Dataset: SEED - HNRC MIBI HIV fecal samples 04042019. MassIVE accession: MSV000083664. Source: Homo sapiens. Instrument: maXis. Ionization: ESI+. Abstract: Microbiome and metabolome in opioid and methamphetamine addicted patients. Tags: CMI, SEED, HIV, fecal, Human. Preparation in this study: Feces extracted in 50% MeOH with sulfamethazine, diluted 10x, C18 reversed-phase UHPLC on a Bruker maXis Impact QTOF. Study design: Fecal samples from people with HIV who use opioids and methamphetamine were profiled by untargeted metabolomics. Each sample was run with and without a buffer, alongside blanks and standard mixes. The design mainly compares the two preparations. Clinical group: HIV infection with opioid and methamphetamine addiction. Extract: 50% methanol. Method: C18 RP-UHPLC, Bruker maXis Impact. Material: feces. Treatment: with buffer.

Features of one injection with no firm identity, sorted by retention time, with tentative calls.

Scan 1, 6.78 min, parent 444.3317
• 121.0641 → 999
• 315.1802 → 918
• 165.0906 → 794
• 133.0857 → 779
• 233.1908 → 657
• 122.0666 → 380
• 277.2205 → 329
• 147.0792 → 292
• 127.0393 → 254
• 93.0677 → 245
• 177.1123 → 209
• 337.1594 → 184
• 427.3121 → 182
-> [M+NH4]+ of C24H42O6; best candidate, uncertain: CC(C)(C)CC(C)(C)c1ccc(OCCOCCOCCOCCOCCO)cc1.
Possible structures for C24H42O6 [M+NH4]+ (probability): CC(C)(C)CC(C)(C)c1ccc(OCCOCCOCCOCCOCCO)cc1 68%; CCCCCC(C)(C)c1ccc(OCCOCCOCCOCCOCCO)cc1 4%; something else 28%
Peaks: 121.0641 C8H9O+; 127.0393 C6H7O3+; 147.0792 C10H11O+; 165.0906 C10H13O2+; 315.1802 C16H27O6+ (C8H19N lost)

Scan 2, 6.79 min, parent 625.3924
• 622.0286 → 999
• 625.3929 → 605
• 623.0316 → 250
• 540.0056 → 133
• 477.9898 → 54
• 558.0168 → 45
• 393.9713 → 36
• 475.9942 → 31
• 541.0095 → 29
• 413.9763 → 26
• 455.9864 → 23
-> The ion is C32H58NaO10+. Another ion of the same compound would help confirm this. Much of the strong signal is not assigned to this ion.

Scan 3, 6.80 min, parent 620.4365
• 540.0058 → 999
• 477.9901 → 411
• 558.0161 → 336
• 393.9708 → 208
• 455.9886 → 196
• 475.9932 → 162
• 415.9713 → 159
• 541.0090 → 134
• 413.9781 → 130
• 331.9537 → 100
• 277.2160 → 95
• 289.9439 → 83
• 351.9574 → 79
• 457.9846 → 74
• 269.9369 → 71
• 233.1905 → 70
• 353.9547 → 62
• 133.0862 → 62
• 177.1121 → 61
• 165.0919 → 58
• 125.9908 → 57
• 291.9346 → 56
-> The ion is C32H62NO10+. A better scan would help confirm this. Much of the strong signal is not assigned to this ion.

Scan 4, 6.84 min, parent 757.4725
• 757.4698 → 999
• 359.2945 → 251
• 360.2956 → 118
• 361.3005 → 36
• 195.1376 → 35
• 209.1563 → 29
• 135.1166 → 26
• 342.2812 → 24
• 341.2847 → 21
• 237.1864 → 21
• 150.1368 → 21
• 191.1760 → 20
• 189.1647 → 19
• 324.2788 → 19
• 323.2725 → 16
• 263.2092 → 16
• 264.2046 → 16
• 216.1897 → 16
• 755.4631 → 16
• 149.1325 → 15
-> Best ion formula, uncertain: C38H70NaO13+. Another ion of the same compound would help confirm this.
Peaks: 135.1166 C10H15+; 149.1325 C11H17+; 195.1376 C12H19O2+; 323.2725 C24H35+; 359.2945 C24H39O2+

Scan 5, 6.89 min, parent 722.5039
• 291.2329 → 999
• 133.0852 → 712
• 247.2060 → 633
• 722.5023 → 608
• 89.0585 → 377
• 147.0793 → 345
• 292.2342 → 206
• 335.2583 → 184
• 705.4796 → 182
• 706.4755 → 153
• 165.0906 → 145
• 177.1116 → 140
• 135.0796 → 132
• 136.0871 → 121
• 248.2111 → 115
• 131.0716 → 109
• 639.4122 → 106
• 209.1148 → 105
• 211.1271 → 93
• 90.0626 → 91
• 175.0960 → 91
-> The ion is C37H72NO12+.
Peaks: 89.0585 C4H9O2+; 133.0852 C6H13O3+; 135.0796 C9H11O+; 136.0871 C9H12O+•; 147.0793 C10H11O+; 165.0906 C10H13O2+; 175.0960 C8H15O4+; 177.1116 C8H17O4+; 247.2060 C17H27O+; 335.2583 C21H35O3+; 705.4796 C37H69O12+ (NH3 lost); 722.5023 C37H72NO12+ precursor

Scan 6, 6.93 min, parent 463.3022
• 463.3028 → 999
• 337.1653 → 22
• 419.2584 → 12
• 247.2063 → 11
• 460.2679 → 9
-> Best ion formula, uncertain: C25H44NaO6+. A better scan would help confirm this.

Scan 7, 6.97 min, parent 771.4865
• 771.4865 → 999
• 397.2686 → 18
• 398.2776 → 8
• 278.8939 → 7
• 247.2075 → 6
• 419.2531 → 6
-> Best ion formula, uncertain: C39H72NaO13+. Another ion of the same compound would help confirm this.

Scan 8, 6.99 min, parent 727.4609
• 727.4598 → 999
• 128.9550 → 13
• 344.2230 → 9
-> The ion is C37H68NaO12+. Another ion of the same compound would help confirm this.

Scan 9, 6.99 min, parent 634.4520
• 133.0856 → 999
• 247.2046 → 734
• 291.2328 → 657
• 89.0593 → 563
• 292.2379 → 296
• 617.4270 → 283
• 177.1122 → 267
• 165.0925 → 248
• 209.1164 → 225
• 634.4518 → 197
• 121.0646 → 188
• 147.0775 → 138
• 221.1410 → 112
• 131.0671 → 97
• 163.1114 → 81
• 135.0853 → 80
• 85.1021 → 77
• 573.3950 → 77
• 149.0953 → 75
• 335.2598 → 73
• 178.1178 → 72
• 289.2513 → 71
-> [M+NH4]+ of C33H60O10; best candidate, uncertain: Nonoxynol-9, CCCCCCCCCc1ccc(OCCOCCOCCOCCOCCOCCOCCOCCOCCO)cc1. Class: Phenol ethers.
Possible structures for C33H60O10 [M+NH4]+ (probability): Nonoxynol-9, CCCCCCCCCc1ccc(OCCOCCOCCOCCOCCOCCOCCOCCOCCO)cc1 53%; CCC(C)CCC(CC)c1ccc(OCCOCCOCCOCCOCCOCCOCCOCCOCCO)cc1 7%; CCC(C)CC(C)(CC)c1ccc(OCCOCCOCCOCCOCCOCCOCCOCCOCCO)cc1 6%; CCCCCCC(C)(C)c1ccc(OCCOCCOCCOCCOCCOCCOCCOCCOCCO)cc1 5%; something else 29%
Peaks: 89.0593 C4H9O2+; 121.0646 C8H9O+; 133.0856 C6H13O3+; 149.0953 C10H13O+; 163.1114 C11H15O+; 177.1122 C8H17O4+; 209.1164 C12H17O3+; 221.1410 C13H19NO2+•; 247.2046 C17H27O+; 289.2513 C20H33O+; 573.3950 C31H57O9+ (C2H7NO lost); 617.4270 C33H61O10+ (NH3 lost); 634.4518 C33H64NO10+ precursor

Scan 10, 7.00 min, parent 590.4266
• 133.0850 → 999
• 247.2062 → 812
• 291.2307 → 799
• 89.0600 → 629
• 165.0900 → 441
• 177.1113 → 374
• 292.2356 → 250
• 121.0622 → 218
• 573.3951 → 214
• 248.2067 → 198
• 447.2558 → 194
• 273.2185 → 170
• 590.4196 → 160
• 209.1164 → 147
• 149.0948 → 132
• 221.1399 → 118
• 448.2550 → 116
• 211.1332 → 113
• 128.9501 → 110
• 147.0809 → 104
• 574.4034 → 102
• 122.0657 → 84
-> Tentatively CCCCCCCCCc1ccc(OCCOCCOCCOCCOCCOCCOCCOCCO)cc1 or a related isomer (C31H56O9, [M+NH4]+). Class: Phenol ethers.
Possible structures for C31H56O9 [M+NH4]+ (probability): CCCCCCCCCc1ccc(OCCOCCOCCOCCOCCOCCOCCOCCO)cc1 30%; CCCCCCC(C)(C)c1ccc(OCCOCCOCCOCCOCCOCCOCCOCCO)cc1 20%; something else 50%
Peaks: 149.0948 C10H13O+; 165.0900 C10H13O2+; 209.1164 C12H17O3+; 211.1332 C12H19O3+; 291.2307 C19H31O2+; 447.2558 C22H39O9+ (C9H21N lost); 573.3951 C31H57O9+ (NH3 lost); 590.4196 C31H60NO9+ precursor

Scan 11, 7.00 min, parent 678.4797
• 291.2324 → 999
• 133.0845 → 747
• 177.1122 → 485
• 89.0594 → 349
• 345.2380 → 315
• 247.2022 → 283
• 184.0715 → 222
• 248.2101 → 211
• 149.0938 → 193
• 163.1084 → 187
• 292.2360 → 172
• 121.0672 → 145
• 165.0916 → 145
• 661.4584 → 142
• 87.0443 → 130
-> Best ion formula, uncertain: C35H68NO11+. A better scan would help confirm this.

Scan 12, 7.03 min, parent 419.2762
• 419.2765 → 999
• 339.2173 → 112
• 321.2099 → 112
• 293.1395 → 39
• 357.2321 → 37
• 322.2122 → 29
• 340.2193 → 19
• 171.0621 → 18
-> Best ion formula, uncertain: C23H40NaO5+. A better scan would help confirm this.

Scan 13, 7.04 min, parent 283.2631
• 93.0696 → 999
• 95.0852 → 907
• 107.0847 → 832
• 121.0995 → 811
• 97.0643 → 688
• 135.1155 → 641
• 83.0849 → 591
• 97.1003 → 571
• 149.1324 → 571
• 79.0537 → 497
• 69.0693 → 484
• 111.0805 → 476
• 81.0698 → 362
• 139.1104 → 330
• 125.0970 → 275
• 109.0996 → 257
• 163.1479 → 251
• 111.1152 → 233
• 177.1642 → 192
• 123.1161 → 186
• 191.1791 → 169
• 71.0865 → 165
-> C18H35O2+; most likely C18H34O2 as [M+H]+. No structure assigned. Class: Fatty Acyls.
Peaks: 69.0693 C5H9+; 79.0537 C6H7+; 81.0698 C6H9+; 83.0849 C6H11+; 93.0696 C7H9+ (C11H26O2 lost); 95.0852 C7H11+ (C11H24O2 lost); 97.0643 C6H9O+ (C12H26O lost); 97.1003 C7H13+ (C11H22O2 lost); 107.0847 C8H11+ (C10H24O2 lost); 111.0805 C7H11O+ (C11H24O lost); 123.1161 C9H15+ (C9H20O2 lost); 135.1155 C10H15+ (C8H20O2 lost); 139.1104 C9H15O+ (C9H20O lost); 149.1324 C11H17+ (C7H18O2 lost)

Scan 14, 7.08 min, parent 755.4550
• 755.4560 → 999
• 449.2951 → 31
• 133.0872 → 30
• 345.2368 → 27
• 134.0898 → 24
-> The ion is C38H68NaO13+. Another ion of the same compound would help confirm this.

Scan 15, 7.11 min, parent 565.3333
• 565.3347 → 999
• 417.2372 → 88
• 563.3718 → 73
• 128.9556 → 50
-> Best ion formula, uncertain: C29H50NaO9+. Another ion of the same compound would help confirm this.

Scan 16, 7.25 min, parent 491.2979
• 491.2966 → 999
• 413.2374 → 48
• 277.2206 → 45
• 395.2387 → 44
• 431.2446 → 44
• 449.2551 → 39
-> Best ion formula, uncertain: C26H44NaO7+. A better scan would help confirm this.

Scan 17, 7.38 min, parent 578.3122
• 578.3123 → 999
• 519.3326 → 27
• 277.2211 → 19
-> Best ion formula, uncertain: C29H49NNaO7S+. Another ion of the same compound would help confirm this.

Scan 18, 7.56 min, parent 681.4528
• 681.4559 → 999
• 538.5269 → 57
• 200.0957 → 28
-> Best ion formula, uncertain: C36H66NaO10+. Another ion of the same compound would help confirm this.

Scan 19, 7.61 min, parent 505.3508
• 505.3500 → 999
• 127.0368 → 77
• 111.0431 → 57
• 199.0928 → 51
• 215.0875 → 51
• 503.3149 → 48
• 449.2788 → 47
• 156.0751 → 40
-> Best ion formula, uncertain: C28H50NaO6+. A better scan would help confirm this.
Peaks: 111.0431 C6H7O2+; 127.0368 C4H8NaO3+; 199.0928 C8H16NaO4+; 215.0875 C8H16NaO5+; 505.3500 C28H50NaO6+ precursor

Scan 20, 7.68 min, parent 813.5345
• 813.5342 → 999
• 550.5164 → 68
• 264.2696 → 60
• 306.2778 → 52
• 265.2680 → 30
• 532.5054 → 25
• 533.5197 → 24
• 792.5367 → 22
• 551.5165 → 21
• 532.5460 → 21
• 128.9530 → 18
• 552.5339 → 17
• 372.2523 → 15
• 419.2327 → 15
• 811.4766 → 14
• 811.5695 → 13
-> Best ion formula, uncertain: C42H78NaO13+. Another ion of the same compound would help confirm this.

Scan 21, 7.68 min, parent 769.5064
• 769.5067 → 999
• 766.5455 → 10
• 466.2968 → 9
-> The ion is C40H74NaO12+. Another ion of the same compound would help confirm this.

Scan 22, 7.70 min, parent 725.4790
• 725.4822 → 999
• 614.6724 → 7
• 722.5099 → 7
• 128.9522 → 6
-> The ion is C38H70NaO11+. Another ion of the same compound would help confirm this.
